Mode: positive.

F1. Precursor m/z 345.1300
high: [345.1311 [C17H22NaO6+ precursor]]
low: [153.0527 [C6H10NaO3+] / 159.0588 / 255.0624 [C13H12NaO4+ (loss of C4H10O2)]]
Result: Ion formula probably C17H22NaO6+. Confidence 0.80. RT 193 s.

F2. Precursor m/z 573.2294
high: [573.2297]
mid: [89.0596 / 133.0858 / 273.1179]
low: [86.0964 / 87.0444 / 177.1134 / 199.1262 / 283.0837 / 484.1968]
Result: By mass alone: 89.0596 C4H9O2+, 87.0444 C4H7O2+, 86.0964 C5H12N+. Often a marker: 89.0596 (polyethylene glycol unit); isomers are possible. RT 208 s.

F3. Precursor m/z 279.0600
high: [100.0216 [C4H6NS+]]
low: [80.9480 / 180.0477 [C9H10NOS+ (loss of C4H5NS)] / 190.0315 [C10H8NOS+ (loss of C3H7NS)] / 219.0586 [C11H11N2OS+ (loss of C2H4S)] / 279.0620 [C13H15N2OS2+ precursor]]
Result: Ion formula probably C13H15N2OS2+. Confidence 0.61. RT 246 s.

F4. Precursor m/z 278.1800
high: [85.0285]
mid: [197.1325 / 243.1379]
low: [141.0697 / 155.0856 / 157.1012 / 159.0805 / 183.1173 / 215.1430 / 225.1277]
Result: Unknown. RT 254 s.

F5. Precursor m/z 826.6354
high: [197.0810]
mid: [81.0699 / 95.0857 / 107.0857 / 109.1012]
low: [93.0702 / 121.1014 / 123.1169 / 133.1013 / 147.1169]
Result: By mass alone: 147.1169 C11H15+, 133.1013 C10H13+, 123.1169 C9H15+, 121.1014 C9H13+, 109.1012 C8H13+, 107.0857 C8H11+, 95.0857 C7H11+, 93.0702 C7H9+, 81.0699 C6H9+. RT 367 s.

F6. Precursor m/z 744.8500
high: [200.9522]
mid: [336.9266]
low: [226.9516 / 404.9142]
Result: Likely salt cluster ion: C8H13O22PNa11+. Confidence 0.62. RT 463 s.

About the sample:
Organisms in the study include: Pseudomonas, Bacillus
Instrument: Q Exactive
Medium: LB
Time: 96 hours
Study: Pseud Bac timecourse
MassIVE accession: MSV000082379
